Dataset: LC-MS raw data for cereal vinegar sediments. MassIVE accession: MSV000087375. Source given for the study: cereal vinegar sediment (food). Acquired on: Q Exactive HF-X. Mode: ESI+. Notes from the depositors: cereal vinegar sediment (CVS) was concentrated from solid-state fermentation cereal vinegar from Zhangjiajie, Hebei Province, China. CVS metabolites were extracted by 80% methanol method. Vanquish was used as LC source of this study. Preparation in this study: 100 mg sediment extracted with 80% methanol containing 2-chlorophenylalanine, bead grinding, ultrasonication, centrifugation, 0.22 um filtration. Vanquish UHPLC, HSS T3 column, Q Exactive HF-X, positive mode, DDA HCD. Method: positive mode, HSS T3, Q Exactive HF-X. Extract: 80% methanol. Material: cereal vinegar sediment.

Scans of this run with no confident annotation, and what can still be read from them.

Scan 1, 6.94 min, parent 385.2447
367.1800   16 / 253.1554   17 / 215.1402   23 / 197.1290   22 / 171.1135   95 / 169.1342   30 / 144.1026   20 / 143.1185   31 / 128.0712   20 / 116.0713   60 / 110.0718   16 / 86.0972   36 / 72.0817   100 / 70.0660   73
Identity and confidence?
C18H33N4O5+; most likely C18H32N4O5 as [M+H]+. No structure assigned.
Annotated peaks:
  253.1554 = C13H21N2O3+
  215.1402 = C10H19N2O3+
  197.1290 = C10H17N2O2+
  171.1135 = C8H15N2O2+
  169.1342 = C9H17N2O+
  144.1026 = C7H14NO2+
  143.1185 = C7H15N2O+
  128.0712 = C6H10NO2+
  116.0713 = C5H10NO2+
  110.0718 = C5H8N3+
  86.0972 = C5H12N+
  72.0817 = C4H10N+
  70.0660 = C4H8N+

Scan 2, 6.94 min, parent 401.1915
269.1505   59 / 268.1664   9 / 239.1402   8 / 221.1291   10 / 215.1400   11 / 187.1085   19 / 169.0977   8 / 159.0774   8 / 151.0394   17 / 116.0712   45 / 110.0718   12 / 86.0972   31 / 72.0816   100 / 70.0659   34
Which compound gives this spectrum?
Mass differences fit C5H8O4 to 269.1505, C6H12O6 to 221.1291. Ranked ion formulas (unconfirmed): C18H29N2O8+ (score 0.54, explains 86%). Under C18H29N2O8+: fragment formulas: 269.1505 C13H21N2O4+, 239.1402 C12H19N2O3+, 221.1291 C12H17N2O2+, 215.1400 C10H19N2O3+, 187.1085 C8H15N2O3+, 169.0977 C8H13N2O2+, 159.0774 C6H11N2O3+, 151.0394 C8H7O3+, 116.0712 C5H10NO2+, 86.0972 C5H12N+, 72.0816 C4H10N+, 70.0659 C4H8N+. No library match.

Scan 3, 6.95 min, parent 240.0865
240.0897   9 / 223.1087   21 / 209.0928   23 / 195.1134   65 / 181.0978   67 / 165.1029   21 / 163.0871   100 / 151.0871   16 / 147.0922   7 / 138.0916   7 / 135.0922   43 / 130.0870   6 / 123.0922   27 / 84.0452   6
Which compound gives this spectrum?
Ion formula probably C11H14NO5+. This ion alone may not settle the call. Much of the strong signal is not assigned to this ion.

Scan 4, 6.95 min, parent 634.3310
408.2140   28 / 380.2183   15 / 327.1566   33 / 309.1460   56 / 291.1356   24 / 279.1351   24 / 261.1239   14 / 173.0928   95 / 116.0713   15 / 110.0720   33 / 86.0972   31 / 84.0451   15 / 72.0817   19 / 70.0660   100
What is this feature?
Fragments with one fitting formula: 173.0928 C7H13N2O3+, 116.0713 C5H10NO2+, 110.0720 C5H8N3+, 86.0972 C5H12N+, 84.0451 C4H6NO+, 70.0660 C4H8N+. No formula scored well. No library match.

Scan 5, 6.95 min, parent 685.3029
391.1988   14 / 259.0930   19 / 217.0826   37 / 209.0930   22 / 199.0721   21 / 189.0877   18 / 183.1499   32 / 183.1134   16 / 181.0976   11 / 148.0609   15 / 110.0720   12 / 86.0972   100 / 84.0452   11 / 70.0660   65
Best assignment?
Fragments with one fitting formula: 148.0609 C5H10NO4+, 110.0720 C5H8N3+, 86.0972 C5H12N+, 84.0452 C4H6NO+, 70.0660 C4H8N+. No formula scored well. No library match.

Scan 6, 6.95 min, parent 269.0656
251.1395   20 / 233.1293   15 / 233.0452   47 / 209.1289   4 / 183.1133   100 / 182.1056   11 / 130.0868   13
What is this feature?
Ion formula probably C12H13O7+. This ion alone may not settle the call.

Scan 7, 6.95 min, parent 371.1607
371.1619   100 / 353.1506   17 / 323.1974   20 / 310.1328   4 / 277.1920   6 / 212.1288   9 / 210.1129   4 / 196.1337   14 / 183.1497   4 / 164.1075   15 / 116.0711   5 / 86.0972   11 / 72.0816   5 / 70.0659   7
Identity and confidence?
Fragments with one fitting formula: 164.1075 C10H14NO+, 116.0711 C5H10NO2+, 86.0972 C5H12N+, 72.0816 C4H10N+, 70.0659 C4H8N+. No formula scored well. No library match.

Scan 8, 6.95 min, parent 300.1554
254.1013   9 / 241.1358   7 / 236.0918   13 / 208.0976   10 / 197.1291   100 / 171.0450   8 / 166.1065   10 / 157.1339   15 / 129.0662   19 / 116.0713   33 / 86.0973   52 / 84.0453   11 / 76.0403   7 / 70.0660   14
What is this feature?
Ion formula probably C13H22N3O5+.
Annotated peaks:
  208.0976 = C11H14NO3+ (C2H8N2O2 lost)
  197.1291 = C10H17N2O2+
  171.0450 = C11H7O2+
  157.1339 = C8H17N2O+
  129.0662 = C5H9N2O2+
  116.0713 = C5H10NO2+
  86.0973 = C5H12N+
  84.0453 = C4H6NO+
  76.0403 = C2H6NO2+
  70.0660 = C4H8N+

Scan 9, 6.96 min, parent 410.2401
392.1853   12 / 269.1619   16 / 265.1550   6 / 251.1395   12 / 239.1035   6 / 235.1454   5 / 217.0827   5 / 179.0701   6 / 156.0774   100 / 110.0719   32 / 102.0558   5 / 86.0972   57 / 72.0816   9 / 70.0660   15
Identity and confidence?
Fragments with one fitting formula: 156.0774 C6H10N3O2+, 110.0719 C5H8N3+, 86.0972 C5H12N+, 72.0816 C4H10N+. Ranked ion formulas (unconfirmed): C19H32N5O5+ (score 0.12, explains 83%). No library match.

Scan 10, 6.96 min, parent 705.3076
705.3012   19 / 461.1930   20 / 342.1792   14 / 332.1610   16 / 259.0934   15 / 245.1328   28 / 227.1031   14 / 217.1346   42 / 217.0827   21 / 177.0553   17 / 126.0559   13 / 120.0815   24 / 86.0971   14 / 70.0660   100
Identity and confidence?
Fragments with one fitting formula: 126.0559 C6H8NO2+, 120.0815 C8H10N+, 86.0971 C5H12N+, 70.0660 C4H8N+. No formula scored well. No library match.

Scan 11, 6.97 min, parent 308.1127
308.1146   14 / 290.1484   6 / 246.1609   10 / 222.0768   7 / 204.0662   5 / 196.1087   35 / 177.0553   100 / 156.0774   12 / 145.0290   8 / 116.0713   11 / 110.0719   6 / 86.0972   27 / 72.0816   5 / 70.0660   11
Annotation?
C15H18NO6+; most likely C15H17NO6 as [M+H]+. No structure assigned.
Annotated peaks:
  308.1146 = C15H18NO6+ precursor
  222.0768 = C11H12NO4+ (C4H6O2 lost)
  204.0662 = C11H10NO3+
  177.0553 = C10H9O3+
  145.0290 = C9H5O2+
  116.0713 = C5H10NO2+
  86.0972 = C5H12N+
  72.0816 = C4H10N+
  70.0660 = C4H8N+

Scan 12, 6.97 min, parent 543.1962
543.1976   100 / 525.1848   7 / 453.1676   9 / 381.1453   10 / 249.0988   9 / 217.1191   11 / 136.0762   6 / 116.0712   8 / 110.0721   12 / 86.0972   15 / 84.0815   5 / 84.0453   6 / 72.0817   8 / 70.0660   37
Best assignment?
Mass differences fit C6H10O5 to 381.1453. Fragments with one fitting formula: 136.0762 C8H10NO+, 116.0712 C5H10NO2+, 110.0721 C5H8N3+, 86.0972 C5H12N+, 84.0815 C5H10N+, 84.0453 C4H6NO+, 70.0660 C4H8N+. No formula scored well. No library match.

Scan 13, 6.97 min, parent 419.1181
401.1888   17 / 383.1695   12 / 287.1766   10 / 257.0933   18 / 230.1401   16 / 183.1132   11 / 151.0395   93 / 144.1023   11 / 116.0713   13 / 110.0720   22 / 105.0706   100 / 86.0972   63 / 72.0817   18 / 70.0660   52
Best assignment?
Fragments with one fitting formula: 144.1023 C7H14NO2+, 116.0713 C5H10NO2+, 110.0720 C5H8N3+, 105.0706 C8H9+, 86.0972 C5H12N+, 70.0660 C4H8N+. No formula scored well. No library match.

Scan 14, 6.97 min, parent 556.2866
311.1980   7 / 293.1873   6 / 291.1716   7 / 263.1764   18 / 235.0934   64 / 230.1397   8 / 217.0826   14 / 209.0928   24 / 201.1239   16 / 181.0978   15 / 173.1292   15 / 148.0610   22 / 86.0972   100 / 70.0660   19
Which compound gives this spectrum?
Fragments with one fitting formula: 173.1292 C8H17N2O2+, 148.0610 C5H10NO4+, 86.0972 C5H12N+, 70.0660 C4H8N+. Ranked ion formulas (unconfirmed): C26H42N3O10+ (score 0.15, explains 97%). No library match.

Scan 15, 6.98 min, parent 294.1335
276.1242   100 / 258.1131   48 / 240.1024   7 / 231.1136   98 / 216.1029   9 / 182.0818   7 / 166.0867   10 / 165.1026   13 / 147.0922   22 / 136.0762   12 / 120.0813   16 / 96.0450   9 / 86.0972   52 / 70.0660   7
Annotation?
Mass differences fit H2O to 276.1242, 2 H2O to 258.1131. Fragments with one fitting formula: 165.1026 C9H13N2O+, 147.0922 C9H11N2+, 136.0762 C8H10NO+, 120.0813 C8H10N+, 96.0450 C5H6NO+, 86.0972 C5H12N+, 70.0660 C4H8N+. No formula scored well. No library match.

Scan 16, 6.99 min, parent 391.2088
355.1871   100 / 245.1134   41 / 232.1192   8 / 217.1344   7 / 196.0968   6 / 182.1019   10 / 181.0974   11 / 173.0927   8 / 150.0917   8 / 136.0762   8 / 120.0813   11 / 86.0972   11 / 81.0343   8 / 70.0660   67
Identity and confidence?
Fragments with one fitting formula: 173.0927 C7H13N2O3+, 150.0917 C9H12NO+, 136.0762 C8H10NO+, 120.0813 C8H10N+, 86.0972 C5H12N+, 81.0343 C5H5O+, 70.0660 C4H8N+. No formula scored well. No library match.

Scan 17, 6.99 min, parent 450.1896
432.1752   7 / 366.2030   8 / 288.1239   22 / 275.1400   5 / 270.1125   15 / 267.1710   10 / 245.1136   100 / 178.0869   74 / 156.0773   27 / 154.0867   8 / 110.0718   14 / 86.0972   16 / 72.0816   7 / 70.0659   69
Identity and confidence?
Fragments with one fitting formula: 156.0773 C6H10N3O2+, 154.0867 C8H12NO2+, 110.0718 C5H8N3+, 86.0972 C5H12N+, 72.0816 C4H10N+, 70.0659 C4H8N+. Ranked ion formulas (unconfirmed): C18H32N3O8S+ (score 0.35, explains 91%). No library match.

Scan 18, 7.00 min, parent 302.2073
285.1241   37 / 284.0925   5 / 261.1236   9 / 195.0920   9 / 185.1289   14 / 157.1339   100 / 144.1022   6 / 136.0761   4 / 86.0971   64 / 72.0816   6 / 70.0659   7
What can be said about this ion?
Tentatively Ala-Ile-Val, CCC(C)C(NC(=O)C(C)N)C(=O)NC(C(=O)O)C(C)C or a related isomer (C14H27N3O4, [M+H]+).
Ranked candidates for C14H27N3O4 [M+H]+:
  Ala-Ile-Val, CCC(C)C(NC(=O)C(C)N)C(=O)NC(C(=O)O)C(C)C (0.55)
  Ala-Leu-Val, CC(C)CC(NC(=O)C(C)N)C(=O)NC(C(=O)O)C(C)C (0.06)
  other (0.39)
Annotated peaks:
  185.1289 = C9H17N2O2+
  157.1339 = C8H17N2O+
  144.1022 = C7H14NO2+
  136.0761 = C8H10NO+
  86.0971 = C5H12N+
  72.0816 = C4H10N+
  70.0659 = C4H8N+

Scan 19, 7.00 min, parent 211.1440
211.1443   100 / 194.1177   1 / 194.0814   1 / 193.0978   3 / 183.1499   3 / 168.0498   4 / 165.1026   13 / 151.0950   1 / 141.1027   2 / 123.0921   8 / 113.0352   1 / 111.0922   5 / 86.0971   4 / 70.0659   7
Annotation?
C11H19N2O2+; most likely C11H18N2O2 as [M+H]+. No structure assigned.
Annotated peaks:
  211.1443 = C11H19N2O2+ precursor
  194.1177 = C11H16NO2+ (NH3 lost)
  183.1499 = C10H19N2O+ (CO lost)
  165.1026 = C9H13N2O+ (C2H6O lost)
  141.1027 = C7H13N2O+ (C4H6O lost)
  123.0921 = C7H11N2+ (C4H8O2 lost)
  113.0352 = C4H5N2O2+ (C7H14 lost)
  111.0922 = C6H11N2+
  86.0971 = C5H12N+
  70.0659 = C4H8N+

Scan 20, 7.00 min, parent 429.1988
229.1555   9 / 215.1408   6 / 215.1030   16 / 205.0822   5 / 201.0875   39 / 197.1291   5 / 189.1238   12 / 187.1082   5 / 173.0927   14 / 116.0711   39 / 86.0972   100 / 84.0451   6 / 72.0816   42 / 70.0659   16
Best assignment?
Fragments with one fitting formula: 173.0927 C7H13N2O3+, 116.0711 C5H10NO2+, 86.0972 C5H12N+, 84.0451 C4H6NO+, 72.0816 C4H10N+, 70.0659 C4H8N+. No formula scored well. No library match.

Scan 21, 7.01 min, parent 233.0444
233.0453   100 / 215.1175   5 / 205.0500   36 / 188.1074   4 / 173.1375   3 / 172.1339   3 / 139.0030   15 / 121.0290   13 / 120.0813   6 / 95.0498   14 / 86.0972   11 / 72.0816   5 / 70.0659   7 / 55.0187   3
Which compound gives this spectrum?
Mass differences fit CO to 205.0500. Fragments with one fitting formula: 95.0498 C6H7O+, 72.0816 C4H10N+, 70.0659 C4H8N+. No formula scored well. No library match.

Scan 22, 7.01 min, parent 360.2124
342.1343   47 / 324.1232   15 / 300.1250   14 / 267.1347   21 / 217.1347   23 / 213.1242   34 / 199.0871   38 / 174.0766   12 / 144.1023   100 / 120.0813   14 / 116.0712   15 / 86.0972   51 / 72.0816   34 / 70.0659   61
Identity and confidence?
Ion formula probably C16H30N3O6+. This ion alone may not settle the call.
Annotated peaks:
  267.1347 = C13H19N2O4+ (C3H11NO2 lost)
  217.1347 = C13H17N2O+
  213.1242 = C10H17N2O3+
  174.0766 = C7H12NO4+
  144.1023 = C7H14NO2+
  120.0813 = C8H10N+
  116.0712 = C5H10NO2+
  86.0972 = C5H12N+
  72.0816 = C4H10N+
  70.0659 = C4H8N+

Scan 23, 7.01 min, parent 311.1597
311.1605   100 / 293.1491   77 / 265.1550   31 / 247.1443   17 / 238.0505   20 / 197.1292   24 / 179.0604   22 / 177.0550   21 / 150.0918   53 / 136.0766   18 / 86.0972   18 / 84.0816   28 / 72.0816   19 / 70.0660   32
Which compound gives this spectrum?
Ion formula probably C15H23N2O5+.
Annotated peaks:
  311.1605 = C15H23N2O5+ precursor
  265.1550 = C14H21N2O3+ (CH2O2 lost)
  247.1443 = C14H19N2O2+ (CH2O2 + H2O lost)
  197.1292 = C10H17N2O2+
  179.0604 = C12H7N2+
  177.0550 = C10H9O3+
  150.0918 = C9H12NO+
  136.0766 = C8H10NO+
  86.0972 = C5H12N+
  84.0816 = C5H10N+
  72.0816 = C4H10N+
  70.0660 = C4H8N+

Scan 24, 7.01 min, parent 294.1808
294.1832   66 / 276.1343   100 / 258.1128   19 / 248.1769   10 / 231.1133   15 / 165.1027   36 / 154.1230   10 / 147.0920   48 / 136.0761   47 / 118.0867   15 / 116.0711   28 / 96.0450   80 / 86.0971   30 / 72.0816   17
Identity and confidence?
Fragments with one fitting formula: 165.1027 C9H13N2O+, 154.1230 C9H16NO+, 147.0920 C9H11N2+, 136.0761 C8H10NO+, 118.0867 C5H12NO2+, 116.0711 C5H10NO2+, 96.0450 C5H6NO+, 86.0971 C5H12N+, 72.0816 C4H10N+. No formula scored well. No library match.

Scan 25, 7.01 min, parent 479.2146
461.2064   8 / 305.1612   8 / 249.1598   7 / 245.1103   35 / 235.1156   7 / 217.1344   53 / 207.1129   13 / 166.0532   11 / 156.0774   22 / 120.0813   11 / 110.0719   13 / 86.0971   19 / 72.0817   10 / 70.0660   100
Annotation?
Fragments with one fitting formula: 156.0774 C6H10N3O2+, 120.0813 C8H10N+, 110.0719 C5H8N3+, 86.0971 C5H12N+, 70.0660 C4H8N+. No formula scored well. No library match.

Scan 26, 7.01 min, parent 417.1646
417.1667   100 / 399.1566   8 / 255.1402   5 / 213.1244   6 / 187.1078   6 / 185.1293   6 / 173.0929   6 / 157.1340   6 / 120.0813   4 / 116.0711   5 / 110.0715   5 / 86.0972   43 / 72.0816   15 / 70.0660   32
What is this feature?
Mass differences fit H2O to 399.1566. Ranked ion formulas (unconfirmed): C21H25N2O7+ (score 0.63, explains 84%). The first would be C21H24N2O7 as [M+H]+. Under C21H25N2O7+: assigned ions: 399.1566 C21H23N2O6+, 213.1244 C10H17N2O3+, 187.1078 C8H15N2O3+, 185.1293 C9H17N2O2+, 173.0929 C7H13N2O3+, 157.1340 C8H17N2O+, 120.0813 C8H10N+, 116.0711 C5H10NO2+, 86.0972 C5H12N+, 72.0816 C4H10N+, 70.0660 C4H8N+. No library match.

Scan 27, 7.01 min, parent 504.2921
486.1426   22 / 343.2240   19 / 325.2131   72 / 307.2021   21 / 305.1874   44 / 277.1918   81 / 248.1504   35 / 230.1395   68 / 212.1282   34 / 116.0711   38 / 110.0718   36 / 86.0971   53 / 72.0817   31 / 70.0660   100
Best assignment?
C23H42N3O9+; most likely C23H41N3O9 as [M+H]+. No structure assigned.
Annotated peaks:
  343.2240 = C17H31N2O5+
  325.2131 = C17H29N2O4+
  307.2021 = C17H27N2O3+
  277.1918 = C16H25N2O2+
  248.1504 = C11H22NO5+
  230.1395 = C11H20NO4+
  212.1282 = C11H18NO3+
  116.0711 = C5H10NO2+
  110.0718 = C5H8N3+
  86.0971 = C5H12N+
  72.0817 = C4H10N+
  70.0660 = C4H8N+

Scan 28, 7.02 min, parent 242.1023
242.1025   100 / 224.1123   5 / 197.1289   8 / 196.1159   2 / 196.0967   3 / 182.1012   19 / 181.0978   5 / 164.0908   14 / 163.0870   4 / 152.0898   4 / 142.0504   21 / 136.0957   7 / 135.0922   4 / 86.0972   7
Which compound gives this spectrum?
Mass differences fit CH2O2 to 196.0967. Fragments with one fitting formula: 142.0504 C6H8NO3+, 135.0922 C8H11N2+, 86.0972 C5H12N+. No formula scored well. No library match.

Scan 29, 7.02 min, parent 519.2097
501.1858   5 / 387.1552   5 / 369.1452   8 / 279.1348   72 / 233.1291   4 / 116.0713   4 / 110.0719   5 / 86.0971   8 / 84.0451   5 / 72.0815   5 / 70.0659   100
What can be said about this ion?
Fragments with one fitting formula: 110.0719 C5H8N3+, 86.0971 C5H12N+, 84.0451 C4H6NO+, 70.0659 C4H8N+. No formula scored well. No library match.
